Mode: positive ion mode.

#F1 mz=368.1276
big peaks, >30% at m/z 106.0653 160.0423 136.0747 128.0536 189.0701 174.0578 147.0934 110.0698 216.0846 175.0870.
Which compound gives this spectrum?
[M+H]+ of C16H21N3O5S; a weak lead is CC1(C)SC(C(NC(=O)C(N)c2ccccc2)C(=O)O)NC1C(=O)O or something close to it. Likely class: Carboxylic acids and derivatives. Eluted at 0.8 min.
Candidates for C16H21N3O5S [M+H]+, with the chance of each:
CC1(C)SC(C(NC(=O)C(N)c2ccccc2)C(=O)O)NC1C(=O)O, p=0.52
none of these, p=0.48
Peaks:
106.0653 C7H8N+
128.0536 C6H10NS+
136.0747 C8H10NO+
160.0423 C6H10NO2S+
174.0578 C7H12NO2S+
175.0870 C10H11N2O+
189.0701 C15H9+
216.0846 C13H14NS+

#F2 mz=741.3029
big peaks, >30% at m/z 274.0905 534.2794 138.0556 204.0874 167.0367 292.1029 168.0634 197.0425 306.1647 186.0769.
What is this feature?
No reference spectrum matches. No formula scored well. Small ions: 138.0556 C7H8NO2+. Eluted at 1.0 min.

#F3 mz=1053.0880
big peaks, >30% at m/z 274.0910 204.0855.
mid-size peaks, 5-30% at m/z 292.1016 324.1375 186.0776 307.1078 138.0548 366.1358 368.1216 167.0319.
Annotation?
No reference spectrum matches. No formula scored well. Small ions: 138.0548 C7H8NO2+. Eluted at 1.7 min.

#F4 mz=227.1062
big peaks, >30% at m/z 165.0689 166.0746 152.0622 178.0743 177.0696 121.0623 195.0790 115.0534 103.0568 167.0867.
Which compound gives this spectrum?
Ion formula C15H15O2+; adduct and structure open. This scan alone may not settle the call. Eluted at 2.4 min.

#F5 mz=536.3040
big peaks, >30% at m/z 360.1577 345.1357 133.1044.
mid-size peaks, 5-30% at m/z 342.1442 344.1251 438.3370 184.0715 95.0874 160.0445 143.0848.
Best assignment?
Tentative composition C29H46NO6S+. Eluted at 2.5 min.
Peaks:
133.1044 C7H17S+
143.0848 C11H11+
345.1357 C16H25O6S+
438.3370 C29H44NO2+ (loss of H2O4S)

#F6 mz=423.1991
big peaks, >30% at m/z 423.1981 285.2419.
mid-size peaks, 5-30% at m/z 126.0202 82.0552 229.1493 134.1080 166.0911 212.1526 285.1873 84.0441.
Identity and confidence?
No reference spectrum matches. No formula scored well. Small ions: 84.0441 C4H6NO+. Eluted at 3.0 min.

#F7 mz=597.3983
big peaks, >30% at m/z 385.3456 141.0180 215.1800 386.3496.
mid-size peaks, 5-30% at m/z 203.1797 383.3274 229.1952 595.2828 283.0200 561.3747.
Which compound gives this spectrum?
Ion C33H57O9+, likely [M+H]+ of C33H56O9; structure open. Likely class: Steroids and steroid derivatives. Eluted at 3.2 min.
Peaks:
141.0180 C6H5O4+
203.1797 C15H23+
215.1800 C16H23+
229.1952 C17H25+
385.3456 C27H45O+
561.3747 C33H53O7+ (loss of 2 H2O)

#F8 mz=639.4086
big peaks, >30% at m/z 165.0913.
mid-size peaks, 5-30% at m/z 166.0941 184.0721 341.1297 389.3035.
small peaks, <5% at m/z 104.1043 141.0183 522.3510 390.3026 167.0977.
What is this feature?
Tentative composition C35H59O10+. Eluted at 3.8 min.
Peaks:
141.0183 C6H5O4+
165.0913 C10H13O2+
184.0721 C9H12O4+•
389.3035 C25H41O3+

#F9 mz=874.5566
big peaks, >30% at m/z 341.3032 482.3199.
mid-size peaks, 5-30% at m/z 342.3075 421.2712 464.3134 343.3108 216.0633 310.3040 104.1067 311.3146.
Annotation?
Tentative composition C47H82NNaO10P+. Another ion of the same compound would help confirm this. Eluted at 4.3 min.
Peaks:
104.1067 C5H14NO+
341.3032 C21H41O3+

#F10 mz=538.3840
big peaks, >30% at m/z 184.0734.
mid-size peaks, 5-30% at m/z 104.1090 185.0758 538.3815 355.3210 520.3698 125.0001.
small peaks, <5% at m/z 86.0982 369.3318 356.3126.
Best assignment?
Tentatively the lipid LPC 19:0 (C27H56NO7P, [M+H]+). This scan alone may not settle the call. Eluted at 4.5 min.
Peaks:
125.0001 C2H6O4P+
184.0734 C5H15NO4P+
355.3210 C22H43O3+
538.3815 C27H57NO7P+ precursor

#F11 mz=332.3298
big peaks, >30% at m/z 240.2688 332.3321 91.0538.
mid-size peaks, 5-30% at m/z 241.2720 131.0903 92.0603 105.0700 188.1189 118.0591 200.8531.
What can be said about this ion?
Likely Benzyl-dimethyl-tetradecylammonium, CCCCCCCCCCCCCC[N+](C)(C)Cc1ccccc1 or a close isomer (C23H42N, [M]+). Likely class: Benzene and substituted derivatives. This scan alone may not settle the call. Eluted at 4.9 min.
Candidates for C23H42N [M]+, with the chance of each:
Benzyl-dimethyl-tetradecylammonium, CCCCCCCCCCCCCC[N+](C)(C)Cc1ccccc1, p=0.90
none of these, p=0.10
Peaks:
91.0538 C7H7+
105.0700 C8H9+
240.2688 C16H34N+ (loss of C7H8)
332.3321 C23H42N+ precursor

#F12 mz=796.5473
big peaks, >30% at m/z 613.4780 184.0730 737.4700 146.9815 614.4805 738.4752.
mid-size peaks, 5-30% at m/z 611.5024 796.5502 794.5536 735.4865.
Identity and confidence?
Tentatively the lipid PC 34:2;O (C42H80NO9P, [M+Na]+). This scan alone may not settle the call. Eluted at 6.1 min.
Peaks:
146.9815 C2H5NaO4P+
737.4700 C39H71NaO9P+ (loss of C3H9N)
796.5502 C42H80NNaO9P+ precursor

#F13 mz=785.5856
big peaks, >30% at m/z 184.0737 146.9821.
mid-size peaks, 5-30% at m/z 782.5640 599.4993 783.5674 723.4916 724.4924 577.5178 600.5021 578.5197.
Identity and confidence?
Probably PC 36:3, C44H82NO8P, as [M+H]+. The selected precursor is its M+1 isotope peak. Eluted at 6.1 min.

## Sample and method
Organism: Mus musculus
Acquired on: impact
Genotype: ApoE knockout
Material: feces
Study: ApoE-Knockout Mice Hypoxia Antibiotics
